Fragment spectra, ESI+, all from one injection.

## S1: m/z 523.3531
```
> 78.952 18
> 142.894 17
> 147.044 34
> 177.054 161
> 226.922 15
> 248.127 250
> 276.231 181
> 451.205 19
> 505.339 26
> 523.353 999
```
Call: Fragments: 248.127 C14H18NO3+, 177.054 C10H9O3+, 147.044 C9H7O2+. Best ion formula, uncertain: C32H47N2O4+. Retention 6.3 min.

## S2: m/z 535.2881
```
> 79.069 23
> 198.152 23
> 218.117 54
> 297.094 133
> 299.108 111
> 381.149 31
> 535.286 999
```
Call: Best ion formula, uncertain: C24H48KO10+. Another ion of the same compound would help confirm this. Retention 6.7 min.

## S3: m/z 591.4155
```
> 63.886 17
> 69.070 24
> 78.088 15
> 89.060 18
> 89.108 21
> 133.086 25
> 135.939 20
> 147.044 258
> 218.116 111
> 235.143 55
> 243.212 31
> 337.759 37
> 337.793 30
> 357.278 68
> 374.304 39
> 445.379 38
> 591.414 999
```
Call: Small ions: 133.086 C6H13O3+, 89.108 C4H13N2+, 89.060 C4H9O2+, 69.070 C5H9+. Retention 6.7 min.

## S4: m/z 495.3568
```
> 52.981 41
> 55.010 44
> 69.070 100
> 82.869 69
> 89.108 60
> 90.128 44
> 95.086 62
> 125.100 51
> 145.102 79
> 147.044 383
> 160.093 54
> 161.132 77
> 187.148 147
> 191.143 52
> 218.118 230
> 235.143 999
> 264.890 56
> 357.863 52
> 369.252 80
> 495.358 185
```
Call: Small ions: 161.132 C12H17+, 145.102 C11H13+, 95.086 C7H11+, 89.108 C4H13N2+, 69.070 C5H9+. Retention 6.8 min.

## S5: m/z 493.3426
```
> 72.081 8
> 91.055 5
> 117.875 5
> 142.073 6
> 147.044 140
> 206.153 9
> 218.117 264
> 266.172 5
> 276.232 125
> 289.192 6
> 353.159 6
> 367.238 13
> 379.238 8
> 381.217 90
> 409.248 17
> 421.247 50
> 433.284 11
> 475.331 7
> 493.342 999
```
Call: Fragment formulas: 409.248 C25H33N2O3+, 381.217 C23H29N2O3+, 367.238 C23H31N2O2+, 276.232 C18H30NO+, 218.117 C13H16NO2+, 147.044 C9H7O2+. Best ion formula, uncertain: C31H45N2O3+. Retention 6.3 min.

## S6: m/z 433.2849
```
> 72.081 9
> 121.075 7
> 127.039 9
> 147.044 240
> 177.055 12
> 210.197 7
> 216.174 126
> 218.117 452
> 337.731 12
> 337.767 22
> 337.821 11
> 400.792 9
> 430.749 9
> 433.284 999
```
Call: Main product ions: 218.117 C13H16NO2+, 147.044 C9H7O2+. Best ion formula, uncertain: C28H37N2O2+. Retention 6.2 min.

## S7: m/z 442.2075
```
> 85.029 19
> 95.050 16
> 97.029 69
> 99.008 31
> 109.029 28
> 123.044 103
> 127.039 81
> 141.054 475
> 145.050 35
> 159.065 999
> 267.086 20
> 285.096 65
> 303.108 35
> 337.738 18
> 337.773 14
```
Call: Likely formula C21H28O9 ([M+NH4]+, ion C21H32NO9+). Retention 6.1 min.

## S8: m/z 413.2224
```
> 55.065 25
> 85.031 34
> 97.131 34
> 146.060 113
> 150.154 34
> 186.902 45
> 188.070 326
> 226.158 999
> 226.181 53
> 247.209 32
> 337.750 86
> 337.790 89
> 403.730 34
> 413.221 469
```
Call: Peaks explained: 226.158 C16H20N+, 188.070 C11H10NO2+. Best ion formula, uncertain: C27H29N2O2+. Retention 6.6 min.
Possible structures for C27H28N2O2 [M+H]+ (probability): O=C(O)C(Cc1c[nH]c2ccccc12)NCCCC(c1ccccc1)c1ccccc1 (in silico) (0.16); something else (0.84)

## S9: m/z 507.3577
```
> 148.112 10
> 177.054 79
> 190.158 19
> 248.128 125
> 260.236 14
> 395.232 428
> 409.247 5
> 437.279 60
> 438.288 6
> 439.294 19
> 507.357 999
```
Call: Best ion formula, uncertain: C32H47N2O3+. Retention 6.7 min.

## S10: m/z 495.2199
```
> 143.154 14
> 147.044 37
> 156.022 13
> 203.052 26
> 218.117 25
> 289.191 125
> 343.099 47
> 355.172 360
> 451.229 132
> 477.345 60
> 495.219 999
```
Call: Best ion formula, uncertain: C23H36NaO10+. Retention 6.3 min.

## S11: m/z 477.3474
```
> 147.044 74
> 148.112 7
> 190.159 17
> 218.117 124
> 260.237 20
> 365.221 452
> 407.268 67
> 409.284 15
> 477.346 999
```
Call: Best ion formula, uncertain: C31H45N2O2+. Retention 6.7 min.

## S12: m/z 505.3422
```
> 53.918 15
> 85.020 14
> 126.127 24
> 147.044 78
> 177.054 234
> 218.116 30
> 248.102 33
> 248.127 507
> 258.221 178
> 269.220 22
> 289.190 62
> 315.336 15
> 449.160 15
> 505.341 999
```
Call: Best ion formula, uncertain: C32H45N2O3+. Retention 6.7 min.

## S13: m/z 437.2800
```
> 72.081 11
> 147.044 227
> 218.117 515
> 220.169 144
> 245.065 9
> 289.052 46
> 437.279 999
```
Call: Main product ions: 220.169 C14H22NO+, 218.117 C13H16NO2+, 147.044 C9H7O2+. Best ion formula, uncertain: C27H37N2O3+. Retention 6.1 min.

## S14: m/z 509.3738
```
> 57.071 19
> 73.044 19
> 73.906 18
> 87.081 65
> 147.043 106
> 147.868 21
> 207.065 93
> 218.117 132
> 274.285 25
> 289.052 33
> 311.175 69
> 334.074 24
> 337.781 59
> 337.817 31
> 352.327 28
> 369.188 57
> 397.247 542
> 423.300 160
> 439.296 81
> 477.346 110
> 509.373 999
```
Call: Best ion formula, uncertain: C32H49N2O3+. This scan alone may not settle the call. Retention 6.6 min.

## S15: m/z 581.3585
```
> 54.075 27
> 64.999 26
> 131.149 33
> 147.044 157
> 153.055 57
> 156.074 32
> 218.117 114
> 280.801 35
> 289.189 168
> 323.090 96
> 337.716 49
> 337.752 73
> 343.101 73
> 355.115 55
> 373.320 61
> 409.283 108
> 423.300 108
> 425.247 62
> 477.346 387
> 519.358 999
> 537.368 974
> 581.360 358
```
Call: Small ions: 153.055 C8H9O3+. Formula candidates: C34H49N2O6+ 0.21. Retention 6.3 min.

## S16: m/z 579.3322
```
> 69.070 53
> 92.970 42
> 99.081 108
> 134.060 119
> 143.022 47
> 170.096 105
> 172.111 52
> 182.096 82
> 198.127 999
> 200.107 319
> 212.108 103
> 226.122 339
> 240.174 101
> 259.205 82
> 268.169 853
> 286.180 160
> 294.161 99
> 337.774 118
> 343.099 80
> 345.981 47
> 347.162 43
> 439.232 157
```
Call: Small ions: 170.096 C12H12N+, 99.081 C6H11O+, 69.070 C5H9+. Retention 6.5 min.

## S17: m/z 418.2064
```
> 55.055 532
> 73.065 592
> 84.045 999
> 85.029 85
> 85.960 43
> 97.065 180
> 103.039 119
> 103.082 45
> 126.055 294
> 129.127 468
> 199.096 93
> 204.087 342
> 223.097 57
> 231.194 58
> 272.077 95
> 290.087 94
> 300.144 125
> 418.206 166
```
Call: Best ion formula, uncertain: C19H32NO9+. Retention 6.8 min.

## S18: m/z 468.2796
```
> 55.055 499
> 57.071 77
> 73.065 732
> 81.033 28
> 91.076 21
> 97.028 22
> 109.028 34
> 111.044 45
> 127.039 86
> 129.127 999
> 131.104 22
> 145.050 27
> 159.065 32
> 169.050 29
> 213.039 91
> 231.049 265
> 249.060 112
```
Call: Peaks explained: 129.127 C8H17O+, 73.065 C4H9O+. Best ion formula, uncertain: C21H42NO10+. Retention 6.8 min.

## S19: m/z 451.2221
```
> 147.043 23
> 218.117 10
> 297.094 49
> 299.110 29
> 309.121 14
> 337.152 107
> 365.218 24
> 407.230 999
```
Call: Best ion formula, uncertain: C26H31N2O5+. Retention 6.5 min.

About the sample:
Organism or sample type: Citrus limonia
Acquired on: Orbitrap Fusion
Setting: botanical garden, adult live plants
Material: stem
Study: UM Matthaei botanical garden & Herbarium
